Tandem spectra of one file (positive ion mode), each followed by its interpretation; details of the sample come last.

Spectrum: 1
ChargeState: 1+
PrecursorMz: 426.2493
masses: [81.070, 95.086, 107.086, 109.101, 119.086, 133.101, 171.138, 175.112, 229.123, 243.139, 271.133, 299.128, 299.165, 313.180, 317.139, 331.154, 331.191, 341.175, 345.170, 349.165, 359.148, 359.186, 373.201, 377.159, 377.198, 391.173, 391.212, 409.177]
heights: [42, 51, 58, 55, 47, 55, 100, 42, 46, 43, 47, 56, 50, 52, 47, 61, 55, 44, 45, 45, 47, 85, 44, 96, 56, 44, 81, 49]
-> C22H36NO7+; most likely C22H32O7 as [M+NH4]+. No structure assigned. Confidence 0.84. Eluted at 541 s.
Peak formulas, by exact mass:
  391.212 C22H31O6+
  373.201 C22H29O5+
  359.186 C21H27O5+
  349.165 C19H25O6+
  345.170 C20H25O5+
  341.175 C21H25O4+
  331.191 C20H27O4+
  331.154 C19H23O5+
  313.180 C20H25O3+
  299.165 C19H23O3+
  229.123 C15H17O2+
  175.112 C12H15O+
  171.138 C10H19O2+
  133.101 C10H13+
  119.086 C9H11+
  109.101 C8H13+
  107.086 C8H11+
  95.086 C7H11+
  81.070 C6H9+

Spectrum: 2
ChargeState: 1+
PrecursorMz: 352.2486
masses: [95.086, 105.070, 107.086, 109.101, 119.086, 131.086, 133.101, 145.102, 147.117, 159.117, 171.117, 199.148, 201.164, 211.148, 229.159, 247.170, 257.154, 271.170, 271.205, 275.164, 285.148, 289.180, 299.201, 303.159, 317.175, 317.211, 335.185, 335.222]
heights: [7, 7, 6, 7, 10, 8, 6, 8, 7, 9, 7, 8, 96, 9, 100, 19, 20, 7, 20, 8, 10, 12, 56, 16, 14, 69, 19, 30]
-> C20H34NO4+; most likely C20H30O4 as [M+NH4]+. No structure assigned. Confidence 0.99. Eluted at 543 s.
Peak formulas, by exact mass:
  335.222 C20H31O4+
  317.211 C20H29O3+
  299.201 C20H27O2+
  289.180 C18H25O3+
  275.164 C17H23O3+
  271.205 C19H27O+
  271.170 C18H23O2+
  257.154 C17H21O2+
  247.170 C16H23O2+
  201.164 C15H21+
  171.117 C13H15+
  159.117 C12H15+
  147.117 C11H15+
  145.102 C11H13+
  133.101 C10H13+
  131.086 C10H11+
  119.086 C9H11+
  109.101 C8H13+
  107.086 C8H11+
  105.070 C8H9+
  95.086 C7H11+

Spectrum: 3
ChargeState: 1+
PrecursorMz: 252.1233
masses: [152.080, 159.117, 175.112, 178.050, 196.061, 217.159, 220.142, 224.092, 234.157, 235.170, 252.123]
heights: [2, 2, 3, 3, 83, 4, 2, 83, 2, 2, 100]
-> Likely CCOC(=O)c1cc(C(=O)OCC)c(C)nc1C (C13H17NO4, [M+H]+). Class: Pyridines and derivatives. Confidence 0.73. Eluted at 547 s.
Peak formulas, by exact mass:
  252.123 C13H18NO4+ precursor
  224.092 C11H14NO4+
  196.061 C9H10NO4+
Candidates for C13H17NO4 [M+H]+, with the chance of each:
  CCOC(=O)c1cc(C(=O)OCC)c(C)nc1C 73%
  diethyl 2-ethylpyridine-3,5-dicarboxylate, CCOC(=O)c1cnc(CC)c(C(=O)OCC)c1 8%
  not listed 19%

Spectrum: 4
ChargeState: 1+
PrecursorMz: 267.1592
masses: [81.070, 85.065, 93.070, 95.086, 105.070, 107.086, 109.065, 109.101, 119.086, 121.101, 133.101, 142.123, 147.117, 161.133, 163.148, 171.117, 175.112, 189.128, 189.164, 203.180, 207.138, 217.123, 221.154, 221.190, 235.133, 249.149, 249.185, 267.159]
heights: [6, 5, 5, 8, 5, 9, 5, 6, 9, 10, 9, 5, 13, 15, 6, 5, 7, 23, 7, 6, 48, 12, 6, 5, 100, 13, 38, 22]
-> C15H23O4+; most likely C15H22O4 as [M+H]+. No structure assigned. Confidence 0.90. Eluted at 550 s.
Peak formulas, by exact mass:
  267.159 C15H23O4+ precursor
  249.149 C15H21O3+
  235.133 C14H19O3+
  221.154 C14H21O2+
  217.123 C14H17O2+
  207.138 C13H19O2+
  189.164 C14H21+
  189.128 C13H17O+
  175.112 C12H15O+
  171.117 C13H15+
  163.148 C12H19+
  161.133 C12H17+
  147.117 C11H15+
  133.101 C10H13+
  121.101 C9H13+
  119.086 C9H11+
  109.101 C8H13+
  109.065 C7H9O+
  107.086 C8H11+
  105.070 C8H9+
  95.086 C7H11+
  93.070 C7H9+
  85.065 C5H9O+
  81.070 C6H9+

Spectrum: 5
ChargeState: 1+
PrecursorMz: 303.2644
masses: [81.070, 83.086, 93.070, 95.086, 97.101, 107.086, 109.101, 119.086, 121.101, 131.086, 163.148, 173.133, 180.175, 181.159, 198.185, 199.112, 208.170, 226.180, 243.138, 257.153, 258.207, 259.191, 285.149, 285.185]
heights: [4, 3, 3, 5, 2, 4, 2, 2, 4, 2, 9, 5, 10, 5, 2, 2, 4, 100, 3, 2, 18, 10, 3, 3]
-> Ion formula probably C16H35N2O3+. Confidence 0.60. Eluted at 551 s.
Peak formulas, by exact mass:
  258.207 C14H28NO3+
  226.180 C13H24NO2+
  208.170 C13H22NO+
  163.148 C12H19+
  107.086 C8H11+
  95.086 C7H11+
  81.070 C6H9+

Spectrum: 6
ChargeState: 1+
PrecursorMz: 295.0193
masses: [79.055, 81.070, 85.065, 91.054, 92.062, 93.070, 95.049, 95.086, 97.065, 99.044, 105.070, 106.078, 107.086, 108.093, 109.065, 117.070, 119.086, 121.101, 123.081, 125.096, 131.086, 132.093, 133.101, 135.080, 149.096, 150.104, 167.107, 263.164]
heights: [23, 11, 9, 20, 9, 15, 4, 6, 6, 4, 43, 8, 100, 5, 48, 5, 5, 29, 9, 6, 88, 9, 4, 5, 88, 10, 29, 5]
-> Small ions: 93.070 C7H9+, 91.054 C7H7+, 85.065 C5H9O+, 81.070 C6H9+, 79.055 C6H7+. Possible markers: 91.054 (benzyl or tropylium). No confident formula. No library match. Eluted at 555 s.

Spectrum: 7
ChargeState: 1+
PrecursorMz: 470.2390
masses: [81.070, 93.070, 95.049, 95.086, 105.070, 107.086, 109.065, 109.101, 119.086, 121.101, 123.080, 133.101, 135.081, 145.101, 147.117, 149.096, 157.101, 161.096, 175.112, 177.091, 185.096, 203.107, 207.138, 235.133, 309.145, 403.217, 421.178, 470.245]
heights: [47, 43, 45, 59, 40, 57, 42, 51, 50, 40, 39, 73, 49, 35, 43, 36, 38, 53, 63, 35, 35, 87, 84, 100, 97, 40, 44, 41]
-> Ion formula probably C23H36NO9+. Confidence 0.52. Eluted at 558 s.
Peak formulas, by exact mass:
  235.133 C14H19O3+
  207.138 C13H19O2+
  203.107 C13H15O2+
  185.096 C13H13O+
  177.091 C11H13O2+
  175.112 C12H15O+
  161.096 C11H13O+
  157.101 C12H13+
  149.096 C10H13O+
  147.117 C11H15+
  145.101 C11H13+
  135.081 C9H11O+
  133.101 C10H13+
  123.080 C8H11O+
  121.101 C9H13+
  119.086 C9H11+
  109.101 C8H13+
  109.065 C7H9O+
  107.086 C8H11+
  105.070 C8H9+
  95.086 C7H11+
  95.049 C6H7O+
  93.070 C7H9+
  81.070 C6H9+

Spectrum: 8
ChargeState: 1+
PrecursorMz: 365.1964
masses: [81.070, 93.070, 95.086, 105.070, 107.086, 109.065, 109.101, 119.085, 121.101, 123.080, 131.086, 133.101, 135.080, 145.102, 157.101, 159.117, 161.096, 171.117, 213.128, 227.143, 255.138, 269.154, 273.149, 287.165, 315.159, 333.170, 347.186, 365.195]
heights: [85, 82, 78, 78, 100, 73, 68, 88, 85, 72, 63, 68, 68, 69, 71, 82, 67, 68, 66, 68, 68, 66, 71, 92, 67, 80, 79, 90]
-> C20H29O6+; most likely C20H28O6 as [M+H]+. No structure assigned. Confidence 0.89. Eluted at 559 s.
Peak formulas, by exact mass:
  365.195 C20H29O6+ precursor
  347.186 C20H27O5+
  333.170 C19H25O5+
  315.159 C19H23O4+
  287.165 C18H23O3+
  273.149 C17H21O3+
  269.154 C18H21O2+
  255.138 C17H19O2+
  227.143 C16H19O+
  213.128 C15H17O+
  171.117 C13H15+
  161.096 C11H13O+
  159.117 C12H15+
  157.101 C12H13+
  145.102 C11H13+
  135.080 C9H11O+
  133.101 C10H13+
  131.086 C10H11+
  123.080 C8H11O+
  121.101 C9H13+
  119.085 C9H11+
  109.101 C8H13+
  109.065 C7H9O+
  107.086 C8H11+
  105.070 C8H9+
  95.086 C7H11+
  93.070 C7H9+
  81.070 C6H9+

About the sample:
Source given for the study: environmental samples
Instrument: Q Exactive
Preparation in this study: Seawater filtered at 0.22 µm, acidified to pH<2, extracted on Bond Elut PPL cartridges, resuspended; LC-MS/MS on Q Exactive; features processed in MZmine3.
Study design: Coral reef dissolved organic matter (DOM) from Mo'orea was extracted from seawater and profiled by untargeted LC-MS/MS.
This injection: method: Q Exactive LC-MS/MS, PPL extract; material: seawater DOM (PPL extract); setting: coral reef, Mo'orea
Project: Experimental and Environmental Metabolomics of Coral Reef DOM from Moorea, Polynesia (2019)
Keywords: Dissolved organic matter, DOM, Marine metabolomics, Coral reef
